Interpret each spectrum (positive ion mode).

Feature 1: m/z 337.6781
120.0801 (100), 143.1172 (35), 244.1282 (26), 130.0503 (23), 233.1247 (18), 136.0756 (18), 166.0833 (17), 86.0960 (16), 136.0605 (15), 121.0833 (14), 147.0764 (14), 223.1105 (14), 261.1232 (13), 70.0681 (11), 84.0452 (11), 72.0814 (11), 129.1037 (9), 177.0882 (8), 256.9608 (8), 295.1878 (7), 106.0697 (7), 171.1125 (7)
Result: Low-mass fragments fit 86.0960 C5H12N+, 84.0452 C4H6NO+, 72.0814 C4H10N+. Possible markers: 86.0960 (leucine or isoleucine immonium). Eluted at 2.4 min.

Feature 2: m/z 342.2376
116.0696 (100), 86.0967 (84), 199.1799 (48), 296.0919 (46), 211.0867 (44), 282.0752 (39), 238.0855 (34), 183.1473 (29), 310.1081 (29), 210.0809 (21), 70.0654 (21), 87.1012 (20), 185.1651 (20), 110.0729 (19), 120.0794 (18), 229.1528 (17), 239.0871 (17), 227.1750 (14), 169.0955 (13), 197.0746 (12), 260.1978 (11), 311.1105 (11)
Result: Ion C17H32N3O4+, likely [M+H]+ of C17H31N3O4; structure open. Confidence 0.73. Eluted at 2.4 min.
Structure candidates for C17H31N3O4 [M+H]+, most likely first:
- 19% Ile-Ile-Pro, CCC(C)C(N)C(=O)NC(C(=O)N1CCCC1C(=O)O)C(C)CC
- 18% Leu-Leu-Pro, CC(C)CC(N)C(=O)NC(CC(C)C)C(=O)N1CCCC1C(=O)O
- 15% Ile-Leu-Pro, CCC(C)C(N)C(=O)NC(CC(C)C)C(=O)N1CCCC1C(=O)O
- 14% Leu-Ile-Pro, CCC(C)C(NC(=O)C(N)CC(C)C)C(=O)N1CCCC1C(=O)O
- 34% not listed
Peak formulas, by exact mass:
- m/z 70.0654 C4H8N+
- m/z 86.0967 C5H12N+
- m/z 116.0696 C5H10NO2+
- m/z 120.0794 C8H10N+
- m/z 169.0955 C8H13N2O2+
- m/z 183.1473 C10H19N2O+
- m/z 185.1651 C10H21N2O+
- m/z 199.1799 C11H23N2O+
- m/z 227.1750 C12H23N2O2+
- m/z 229.1528 C11H21N2O3+

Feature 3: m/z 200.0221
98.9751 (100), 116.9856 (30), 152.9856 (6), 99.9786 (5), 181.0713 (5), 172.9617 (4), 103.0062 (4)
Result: Reads as inorganic or metal-containing ion. Confidence 0.80. Eluted at 2.4 min.

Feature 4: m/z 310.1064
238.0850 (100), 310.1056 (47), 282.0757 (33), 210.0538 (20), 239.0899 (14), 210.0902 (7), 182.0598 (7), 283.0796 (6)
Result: Tentative composition C18H16NO4+. Confidence 0.58. Eluted at 2.4 min.
Peak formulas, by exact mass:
- m/z 182.0598 C12H8NO+
- m/z 210.0538 C13H8NO2+
- m/z 210.0902 C14H12NO+
- m/z 238.0850 C15H12NO2+ (loss of C3H4O2)
- m/z 282.0757 C16H12NO4+ (loss of C2H4)
- m/z 310.1056 precursor

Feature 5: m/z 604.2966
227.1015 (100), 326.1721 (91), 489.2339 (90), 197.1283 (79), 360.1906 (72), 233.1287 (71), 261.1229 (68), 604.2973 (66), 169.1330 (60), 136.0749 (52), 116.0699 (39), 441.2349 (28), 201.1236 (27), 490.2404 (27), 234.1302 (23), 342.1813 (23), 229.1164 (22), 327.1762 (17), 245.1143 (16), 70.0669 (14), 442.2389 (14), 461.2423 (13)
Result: [M+H]+ of C29H41N5O9; probably beta-casochemotide-1, CC(C)C(NC(=O)C1CCCN1C(=O)C(N)Cc1ccc(O)cc1)C(=O)NC(CCC(=O)O)C(=O)N1CCCC1C(=O)O or a near isomer. Class: Polypeptides. Confidence 0.72. Eluted at 2.5 min.
Structure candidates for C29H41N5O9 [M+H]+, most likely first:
- 72% beta-casochemotide-1, CC(C)C(NC(=O)C1CCCN1C(=O)C(N)Cc1ccc(O)cc1)C(=O)NC(CCC(=O)O)C(=O)N1CCCC1C(=O)O
- 28% not listed
Peak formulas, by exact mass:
- m/z 116.0699 C5H10NO2+
- m/z 136.0749 C8H10NO+
- m/z 169.1330 C9H17N2O+
- m/z 197.1283 C10H17N2O2+
- m/z 201.1236 C9H17N2O3+
- m/z 227.1015 C10H15N2O4+
- m/z 229.1164 C10H17N2O4+
- m/z 233.1287 C13H17N2O2+
- m/z 261.1229 C14H17N2O3+
- m/z 342.1813 C19H24N3O3+
- m/z 360.1906 C19H26N3O4+
- m/z 489.2339 C24H33N4O7+
- m/z 604.2973 precursor

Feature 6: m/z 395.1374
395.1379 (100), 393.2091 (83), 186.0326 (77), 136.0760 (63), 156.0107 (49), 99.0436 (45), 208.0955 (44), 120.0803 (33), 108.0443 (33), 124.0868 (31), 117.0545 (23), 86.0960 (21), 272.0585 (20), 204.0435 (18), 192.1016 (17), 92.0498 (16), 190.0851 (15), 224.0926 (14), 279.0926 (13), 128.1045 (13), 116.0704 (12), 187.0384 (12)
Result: Tentative composition C17H23N4O5S+. Confidence 0.56. Eluted at 2.5 min.
Peak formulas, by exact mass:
- m/z 86.0960 C5H12N+
- m/z 92.0498 C6H6N+
- m/z 99.0436 C5H7O2+
- m/z 108.0443 C6H6NO+
- m/z 116.0704 C5H10NO2+
- m/z 117.0545 C5H9O3+
- m/z 120.0803 C8H10N+
- m/z 124.0868 C6H10N3+
- m/z 136.0760 C8H10NO+
- m/z 156.0107 C6H6NO2S+
- m/z 190.0851 C11H12NO2+
- m/z 192.1016 C11H14NO2+
- m/z 208.0955 C11H14NO3+
- m/z 272.0585 C11H14NO5S+
- m/z 279.0926 C12H15N4O2S+
- m/z 395.1379 precursor

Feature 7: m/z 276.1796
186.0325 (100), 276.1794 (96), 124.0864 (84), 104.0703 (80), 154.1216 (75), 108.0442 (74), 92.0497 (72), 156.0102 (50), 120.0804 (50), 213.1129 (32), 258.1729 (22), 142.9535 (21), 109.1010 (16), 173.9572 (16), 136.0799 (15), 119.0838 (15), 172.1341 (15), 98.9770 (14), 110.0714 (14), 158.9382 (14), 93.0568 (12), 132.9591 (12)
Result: Tentative composition C13H26NO5+. Confidence 0.50. Eluted at 2.5 min.
Peak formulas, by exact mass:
- m/z 92.0497 C6H6N+
- m/z 104.0703 C4H10NO2+
- m/z 108.0442 C6H6NO+
- m/z 109.1010 C8H13+
- m/z 119.0838 C9H11+
- m/z 120.0804 C8H10N+
- m/z 154.1216 C9H16NO+
- m/z 172.1341 C9H18NO2+
- m/z 213.1129 C11H17O4+ (loss of C2H9NO)
- m/z 276.1794 precursor

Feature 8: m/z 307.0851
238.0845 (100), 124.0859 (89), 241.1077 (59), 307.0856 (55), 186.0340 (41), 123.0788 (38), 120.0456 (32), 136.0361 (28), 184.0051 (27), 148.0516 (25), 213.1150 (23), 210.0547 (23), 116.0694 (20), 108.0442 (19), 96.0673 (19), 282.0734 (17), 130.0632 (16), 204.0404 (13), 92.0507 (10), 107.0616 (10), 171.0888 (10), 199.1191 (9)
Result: Tentatively Cc1cc(C)nc(NS(=O)(=O)c2ccc(NC=O)cc2)n1 (C13H14N4O3S, [M+H]+). Class: Benzene and substituted derivatives. Confidence 0.53. Eluted at 2.6 min.
Structure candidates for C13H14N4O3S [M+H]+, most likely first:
- 53% Cc1cc(C)nc(NS(=O)(=O)c2ccc(NC=O)cc2)n1
- 3% formylsulfamethin, Cc1cc(NS(=O)(=O)c2ccc(NC=O)cc2)nc(C)n1
- 44% not listed
Peak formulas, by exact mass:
- m/z 92.0507 C6H6N+
- m/z 107.0616 C6H7N2+
- m/z 108.0442 C6H6NO+
- m/z 116.0694 C5H10NO2+
- m/z 124.0859 C6H10N3+
- m/z 130.0632 C9H8N+
- m/z 184.0051 C7H6NO3S+
- m/z 204.0404 C9H6N3O3+
- m/z 241.1077 C13H13N4O+ (loss of H2O2S)
- m/z 307.0856 precursor

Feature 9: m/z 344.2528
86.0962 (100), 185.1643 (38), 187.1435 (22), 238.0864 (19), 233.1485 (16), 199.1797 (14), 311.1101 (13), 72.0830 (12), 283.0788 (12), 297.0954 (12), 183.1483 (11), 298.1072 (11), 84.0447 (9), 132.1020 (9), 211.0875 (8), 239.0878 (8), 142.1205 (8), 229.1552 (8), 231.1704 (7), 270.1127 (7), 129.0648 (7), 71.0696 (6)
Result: [M+H]+ of C17H33N3O4; a weak lead is Val-Ile-Ile, CCC(C)C(NC(=O)C(NC(=O)C(N)C(C)C)C(C)CC)C(=O)O or something close to it. Confidence 0.50. Eluted at 2.6 min.
Peak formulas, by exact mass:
- m/z 84.0447 C4H6NO+
- m/z 86.0962 C5H12N+
- m/z 129.0648 C5H9N2O2+
- m/z 132.1020 C6H14NO2+
- m/z 183.1483 C10H19N2O+
- m/z 185.1643 C10H21N2O+
- m/z 187.1435 C9H19N2O2+
- m/z 199.1797 C11H23N2O+
- m/z 229.1552 C11H21N2O3+
- m/z 231.1704 C11H23N2O3+
- m/z 233.1485 C10H21N2O4+

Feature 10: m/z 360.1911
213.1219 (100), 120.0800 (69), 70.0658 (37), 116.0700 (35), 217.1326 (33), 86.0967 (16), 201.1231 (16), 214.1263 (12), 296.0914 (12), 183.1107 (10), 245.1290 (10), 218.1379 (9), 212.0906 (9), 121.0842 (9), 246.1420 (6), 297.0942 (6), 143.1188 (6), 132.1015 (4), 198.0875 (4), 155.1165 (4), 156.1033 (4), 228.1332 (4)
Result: [M+H]+ of C19H25N3O4; probably Phe-Pro-Pro, NC(Cc1ccccc1)C(=O)N1CCCC1C(=O)N1CCCC1C(=O)O or a near isomer. Class: Polypeptides. Confidence 0.71. Eluted at 2.6 min.
Structure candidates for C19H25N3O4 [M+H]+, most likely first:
- 71% Phe-Pro-Pro, NC(Cc1ccccc1)C(=O)N1CCCC1C(=O)N1CCCC1C(=O)O
- 29% not listed
Peak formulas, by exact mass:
- m/z 70.0658 C4H8N+
- m/z 86.0967 C5H12N+
- m/z 116.0700 C5H10NO2+
- m/z 120.0800 C8H10N+
- m/z 132.1015 C6H14NO2+
- m/z 143.1188 C7H15N2O+
- m/z 155.1165 C8H15N2O+
- m/z 183.1107 C9H15N2O2+
- m/z 198.0875 C8H12N3O3+
- m/z 201.1231 C9H17N2O3+
- m/z 212.0906 C10H14NO4+
- m/z 213.1219 C10H17N2O3+
- m/z 217.1326 C13H17N2O+
- m/z 228.1332 C10H18N3O3+
- m/z 245.1290 C14H17N2O2+
- m/z 246.1420 C10H20N3O4+

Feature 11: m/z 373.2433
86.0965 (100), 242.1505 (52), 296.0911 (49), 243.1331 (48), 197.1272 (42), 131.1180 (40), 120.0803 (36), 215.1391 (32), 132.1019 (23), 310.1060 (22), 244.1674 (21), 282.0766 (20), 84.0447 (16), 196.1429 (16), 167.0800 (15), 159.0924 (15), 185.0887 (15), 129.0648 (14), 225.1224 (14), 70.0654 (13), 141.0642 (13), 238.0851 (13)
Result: Tentative composition C17H33N4O5+. Confidence 0.56. Eluted at 2.6 min.
Peak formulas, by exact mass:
- m/z 70.0654 C4H8N+
- m/z 84.0447 C4H6NO+
- m/z 86.0965 C5H12N+
- m/z 120.0803 C8H10N+
- m/z 129.0648 C5H9N2O2+
- m/z 131.1180 C6H15N2O+
- m/z 132.1019 C6H14NO2+
- m/z 141.0642 C6H9N2O2+
- m/z 159.0924 C10H11N2+
- m/z 167.0800 C8H11N2O2+
- m/z 196.1429 C10H18N3O+
- m/z 197.1272 C10H17N2O2+
- m/z 215.1391 C10H19N2O3+
- m/z 225.1224 C11H17N2O3+
- m/z 243.1331 C11H19N2O4+

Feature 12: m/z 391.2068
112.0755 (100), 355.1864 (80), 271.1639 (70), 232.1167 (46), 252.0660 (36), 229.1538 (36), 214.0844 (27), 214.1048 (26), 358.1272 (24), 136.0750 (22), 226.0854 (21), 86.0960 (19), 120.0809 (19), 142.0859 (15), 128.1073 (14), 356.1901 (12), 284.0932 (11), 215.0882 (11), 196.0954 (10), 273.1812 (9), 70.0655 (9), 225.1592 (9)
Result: Ion C17H31N2O8+, likely [M+H]+ of C17H30N2O8; structure open. Class: Carboxylic acids and derivatives. This scan alone may not settle the call. Confidence 0.89. Eluted at 2.7 min.
Peak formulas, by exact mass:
- m/z 70.0655 C4H8N+
- m/z 86.0960 C5H12N+
- m/z 112.0755 C6H10NO+
- m/z 120.0809 C8H10N+
- m/z 128.1073 C7H14NO+
- m/z 136.0750 C8H10NO+
- m/z 142.0859 C7H12NO2+
- m/z 196.0954 C10H14NO3+
- m/z 214.0844 C13H12NO2+
- m/z 214.1048 C10H16NO4+
- m/z 225.1592 C12H21N2O2+
- m/z 229.1538 C11H21N2O3+
- m/z 232.1167 C10H18NO5+
- m/z 271.1639 C13H23N2O4+
- m/z 273.1812 C13H25N2O4+
- m/z 355.1864 C17H27N2O6+ (loss of 2 H2O)

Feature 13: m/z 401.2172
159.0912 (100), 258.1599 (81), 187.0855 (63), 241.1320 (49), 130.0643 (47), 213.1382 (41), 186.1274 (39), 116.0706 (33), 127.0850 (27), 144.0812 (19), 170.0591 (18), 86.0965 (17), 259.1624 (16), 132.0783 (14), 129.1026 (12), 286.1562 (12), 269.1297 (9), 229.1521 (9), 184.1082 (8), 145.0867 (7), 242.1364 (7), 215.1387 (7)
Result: [M+H]+ of C21H28N4O4; probably CC(C)C(NC(=O)C(N)Cc1c[nH]c2ccccc12)C(=O)N1CCCC1C(=O)O or a near isomer. Class: Carboxylic acids and derivatives. Confidence 0.73. Eluted at 2.7 min.
Structure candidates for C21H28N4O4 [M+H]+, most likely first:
- 73% CC(C)C(NC(=O)C(N)Cc1c[nH]c2ccccc12)C(=O)N1CCCC1C(=O)O
- 27% not listed
Peak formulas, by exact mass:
- m/z 86.0965 C5H12N+
- m/z 116.0706 C5H10NO2+
- m/z 127.0850 C6H11N2O+
- m/z 129.1026 C6H13N2O+
- m/z 130.0643 C9H8N+
- m/z 144.0812 C10H10N+
- m/z 159.0912 C10H11N2+
- m/z 170.0591 C11H8NO+
- m/z 184.1082 C8H14N3O2+
- m/z 186.1274 C13H16N+
- m/z 187.0855 C11H11N2O+
- m/z 213.1382 C14H17N2+
- m/z 215.1387 C10H19N2O3+
- m/z 229.1521 C11H21N2O3+
- m/z 241.1320 C15H17N2O+
- m/z 258.1599 C15H20N3O+
- m/z 269.1297 C16H17N2O2+
- m/z 286.1562 C16H20N3O2+

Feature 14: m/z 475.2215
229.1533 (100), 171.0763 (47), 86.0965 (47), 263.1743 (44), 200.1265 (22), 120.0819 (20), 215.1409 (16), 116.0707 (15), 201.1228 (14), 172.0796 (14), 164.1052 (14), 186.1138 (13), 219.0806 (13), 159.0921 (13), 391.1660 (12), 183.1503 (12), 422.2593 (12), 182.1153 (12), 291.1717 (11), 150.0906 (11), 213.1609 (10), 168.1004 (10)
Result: Ion C20H35N4O7S+, likely [M+H]+ of C20H34N4O7S; structure open. This scan alone may not settle the call. Confidence 0.87. Eluted at 2.8 min.
Peak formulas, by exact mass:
- m/z 86.0965 C5H12N+
- m/z 116.0707 C5H10NO2+
- m/z 120.0819 C8H10N+
- m/z 150.0906 C9H12NO+
- m/z 159.0921 C10H11N2+
- m/z 168.1004 C9H14NO2+
- m/z 171.0763 C7H11N2O3+
- m/z 183.1503 C10H19N2O+
- m/z 200.1265 C10H18NO3+
- m/z 201.1228 C9H17N2O3+
- m/z 213.1609 C11H21N2O2+
- m/z 229.1533 C11H21N2O3+
- m/z 263.1743 C15H23N2O2+

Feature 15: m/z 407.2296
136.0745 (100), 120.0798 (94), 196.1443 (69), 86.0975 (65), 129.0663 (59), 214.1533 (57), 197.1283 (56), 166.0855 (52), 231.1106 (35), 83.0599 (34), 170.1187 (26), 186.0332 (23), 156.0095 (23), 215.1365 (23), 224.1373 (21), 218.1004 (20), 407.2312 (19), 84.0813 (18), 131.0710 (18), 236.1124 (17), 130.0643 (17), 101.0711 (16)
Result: [M+H]+ of C20H30N4O5; a weak lead is Gln-Leu-Phe, CC(C)CC(NC(=O)C(N)CCC(N)=O)C(=O)NC(Cc1ccccc1)C(=O)O or something close to it. Class: Polypeptides. This scan alone may not settle the call. Confidence 0.51. Eluted at 2.8 min.
Structure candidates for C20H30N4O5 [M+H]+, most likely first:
- 35% Gln-Leu-Phe, CC(C)CC(NC(=O)C(N)CCC(N)=O)C(=O)NC(Cc1ccccc1)C(=O)O
- 9% Gln-Ile-Phe, CCC(C)C(NC(=O)C(N)CCC(N)=O)C(=O)NC(Cc1ccccc1)C(=O)O
- 56% not listed
Peak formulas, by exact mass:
- m/z 83.0599 C4H7N2+
- m/z 84.0813 C5H10N+
- m/z 86.0975 C5H12N+
- m/z 101.0711 C4H9N2O+
- m/z 120.0798 C8H10N+
- m/z 129.0663 C5H9N2O2+
- m/z 130.0643 C9H8N+
- m/z 136.0745 C8H10NO+
- m/z 166.0855 C9H12NO2+
- m/z 196.1443 C10H18N3O+
- m/z 197.1283 C10H17N2O2+
- m/z 214.1533 C10H20N3O2+
- m/z 215.1365 C10H19N2O3+
- m/z 218.1004 C9H16NO5+
- m/z 224.1373 C11H18N3O2+
- m/z 231.1106 C13H15N2O2+
- m/z 407.2312 precursor

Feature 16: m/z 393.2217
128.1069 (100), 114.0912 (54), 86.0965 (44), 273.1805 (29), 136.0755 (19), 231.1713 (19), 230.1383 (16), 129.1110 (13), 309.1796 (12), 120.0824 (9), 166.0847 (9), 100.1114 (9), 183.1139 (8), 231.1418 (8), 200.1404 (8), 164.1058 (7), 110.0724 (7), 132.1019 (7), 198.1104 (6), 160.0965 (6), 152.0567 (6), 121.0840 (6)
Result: Ion C17H33N2O8+, likely [M+H]+ of C17H32N2O8; structure open. This scan alone may not settle the call. Confidence 0.81. Eluted at 2.8 min.
Peak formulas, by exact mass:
- m/z 86.0965 C5H12N+
- m/z 100.1114 C6H14N+
- m/z 114.0912 C6H12NO+
- m/z 121.0840 C5H13O3+
- m/z 128.1069 C7H14NO+
- m/z 132.1019 C6H14NO2+
- m/z 136.0755 C8H10NO+
- m/z 160.0965 C7H14NO3+
- m/z 164.1058 C10H14NO+
- m/z 166.0847 C9H12NO2+
- m/z 183.1139 C9H15N2O2+
- m/z 198.1104 C10H16NO3+
- m/z 230.1383 C11H20NO4+
- m/z 231.1713 C11H23N2O3+
- m/z 273.1805 C13H25N2O4+
- m/z 309.1796 C16H25N2O4+ (loss of CH8O4)

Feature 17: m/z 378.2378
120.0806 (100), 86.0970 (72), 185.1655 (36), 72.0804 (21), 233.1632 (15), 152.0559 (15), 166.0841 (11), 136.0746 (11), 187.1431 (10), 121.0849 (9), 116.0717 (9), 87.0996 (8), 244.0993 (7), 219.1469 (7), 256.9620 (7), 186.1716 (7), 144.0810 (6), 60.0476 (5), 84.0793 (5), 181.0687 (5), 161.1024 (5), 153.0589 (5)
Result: [M+H]+ of C20H31N3O4; a weak lead is Val-Ile-Phe, CCC(C)C(NC(=O)C(N)C(C)C)C(=O)NC(Cc1ccccc1)C(=O)O or something close to it. Class: Polypeptides. Confidence 0.52. Eluted at 2.8 min.
Structure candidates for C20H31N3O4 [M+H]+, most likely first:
- 19% Val-Leu-Phe, CC(C)CC(NC(=O)C(N)C(C)C)C(=O)NC(Cc1ccccc1)C(=O)O
- 8% Val-Ile-Phe, CCC(C)C(NC(=O)C(N)C(C)C)C(=O)NC(Cc1ccccc1)C(=O)O
- 73% not listed
Peak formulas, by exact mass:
- m/z 72.0804 C4H10N+
- m/z 84.0793 C5H10N+
- m/z 86.0970 C5H12N+
- m/z 116.0717 C5H10NO2+
- m/z 120.0806 C8H10N+
- m/z 136.0746 C8H10NO+
- m/z 144.0810 C10H10N+
- m/z 185.1655 C10H21N2O+
- m/z 187.1431 C9H19N2O2+
- m/z 219.1469 C13H19N2O+
- m/z 233.1632 C14H21N2O+

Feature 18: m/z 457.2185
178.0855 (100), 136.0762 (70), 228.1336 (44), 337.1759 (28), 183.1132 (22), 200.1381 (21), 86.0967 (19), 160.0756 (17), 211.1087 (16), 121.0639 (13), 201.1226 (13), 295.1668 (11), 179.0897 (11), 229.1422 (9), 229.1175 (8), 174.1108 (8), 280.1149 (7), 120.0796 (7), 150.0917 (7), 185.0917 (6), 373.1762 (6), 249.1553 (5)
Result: Ion C21H33N2O9+, likely [M+H]+ of C21H32N2O9; structure open. This scan alone may not settle the call. Confidence 0.70. Eluted at 2.9 min.
Peak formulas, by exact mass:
- m/z 86.0967 C5H12N+
- m/z 120.0796 C8H10N+
- m/z 121.0639 C8H9O+
- m/z 136.0762 C8H10NO+
- m/z 150.0917 C9H12NO+
- m/z 160.0756 C10H10NO+
- m/z 174.1108 C8H16NO3+
- m/z 178.0855 C10H12NO2+
- m/z 183.1132 C9H15N2O2+
- m/z 185.0917 C8H13N2O3+
- m/z 201.1226 C9H17N2O3+
- m/z 211.1087 C10H15N2O3+
- m/z 229.1175 C10H17N2O4+
- m/z 229.1422 C12H21O4+
- m/z 337.1759 C17H25N2O5+
- m/z 373.1762 C20H25N2O5+ (loss of CH8O4)

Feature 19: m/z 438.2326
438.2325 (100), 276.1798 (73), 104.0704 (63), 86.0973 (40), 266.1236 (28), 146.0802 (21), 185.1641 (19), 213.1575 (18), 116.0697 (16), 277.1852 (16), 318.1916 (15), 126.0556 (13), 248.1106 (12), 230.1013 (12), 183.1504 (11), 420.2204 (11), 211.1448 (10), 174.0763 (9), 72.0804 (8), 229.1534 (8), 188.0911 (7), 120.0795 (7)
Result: Losses from the precursor: H2O to 420.2204, C6H10O5 to 276.1798. Low-mass fragments fit 146.0802 C6H12NO3+, 126.0556 C6H8NO2+, 116.0697 C5H10NO2+, 104.0704 C4H10NO2+, 86.0973 C5H12N+, 72.0804 C4H10N+. Possible markers: 86.0973 (leucine or isoleucine immonium). Eluted at 2.9 min.

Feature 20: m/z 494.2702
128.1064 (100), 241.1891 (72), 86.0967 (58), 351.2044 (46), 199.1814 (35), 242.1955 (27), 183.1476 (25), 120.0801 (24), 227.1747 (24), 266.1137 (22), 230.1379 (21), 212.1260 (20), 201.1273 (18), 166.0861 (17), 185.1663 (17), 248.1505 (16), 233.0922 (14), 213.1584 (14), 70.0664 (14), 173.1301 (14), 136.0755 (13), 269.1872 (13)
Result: Tentative composition C21H40N3O10+. This scan alone may not settle the call. Confidence 0.75. Eluted at 2.9 min.
Peak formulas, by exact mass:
- m/z 70.0664 C4H8N+
- m/z 86.0967 C5H12N+
- m/z 120.0801 C8H10N+
- m/z 128.1064 C7H14NO+
- m/z 136.0755 C8H10NO+
- m/z 166.0861 C9H12NO2+
- m/z 183.1476 C10H19N2O+
- m/z 199.1814 C11H23N2O+
- m/z 201.1273 C14H17O+
- m/z 212.1260 C11H18NO3+
- m/z 213.1584 C11H21N2O2+
- m/z 227.1747 C12H23N2O2+
- m/z 230.1379 C11H20NO4+
- m/z 233.0922 C12H13N2O3+
- m/z 241.1891 C13H25N2O2+
- m/z 266.1137 C12H16N3O4+

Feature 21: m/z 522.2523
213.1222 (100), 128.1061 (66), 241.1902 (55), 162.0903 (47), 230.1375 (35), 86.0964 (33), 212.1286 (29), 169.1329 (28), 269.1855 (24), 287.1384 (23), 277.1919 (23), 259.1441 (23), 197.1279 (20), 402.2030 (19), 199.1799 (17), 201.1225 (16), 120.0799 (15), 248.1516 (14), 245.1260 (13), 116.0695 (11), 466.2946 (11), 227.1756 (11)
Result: Low-mass fragments fit 116.0695 C5H10NO2+, 86.0964 C5H12N+. Possible markers: 86.0964 (leucine or isoleucine immonium). Eluted at 2.9 min.

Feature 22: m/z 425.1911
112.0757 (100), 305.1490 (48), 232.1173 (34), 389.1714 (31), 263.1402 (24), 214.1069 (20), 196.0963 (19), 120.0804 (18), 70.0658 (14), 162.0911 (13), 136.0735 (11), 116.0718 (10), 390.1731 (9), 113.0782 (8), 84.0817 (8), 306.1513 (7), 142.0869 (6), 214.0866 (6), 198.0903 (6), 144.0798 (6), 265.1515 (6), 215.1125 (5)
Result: Ion C20H29N2O8+, likely [M+H]+ of C20H28N2O8; structure open. Class: Carboxylic acids and derivatives. Confidence 0.73. Eluted at 2.9 min.
Structure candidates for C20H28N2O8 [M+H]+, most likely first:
- 9% O=C(O)C(Cc1ccccc1)NC(=O)C1CCCN1CC1(O)OC(CO)C(O)C1O (in silico)
- 6% O=C(O)C(Cc1ccccc1)NC(=O)C1CCCN1CC(=O)C(O)C(O)C(O)CO (in silico)
- 85% not listed
Peak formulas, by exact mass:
- m/z 70.0658 C4H8N+
- m/z 84.0817 C5H10N+
- m/z 112.0757 C6H10NO+
- m/z 116.0718 C5H10NO2+
- m/z 120.0804 C8H10N+
- m/z 142.0869 C7H12NO2+
- m/z 144.0798 C10H10N+
- m/z 162.0911 C10H12NO+
- m/z 196.0963 C10H14NO3+
- m/z 198.0903 C13H12NO+
- m/z 214.0866 C13H12NO2+
- m/z 214.1069 C10H16NO4+
- m/z 232.1173 C10H18NO5+
- m/z 263.1402 C14H19N2O3+
- m/z 305.1490 C16H21N2O4+
- m/z 389.1714 C20H25N2O6+ (loss of 2 H2O)

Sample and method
Source: Pseudomonas aeruginosa
MS platform: impact
Sample: setting: static 24-well plate, 37 C; time: 72 h; medium: Soothill artificial sputum medium; strain: PAO1; porcine gastric mucin % w/v: 0.5
Dataset: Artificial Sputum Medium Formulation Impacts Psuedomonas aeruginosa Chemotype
Keywords: artificial sputum medium, ASM, Biofilm
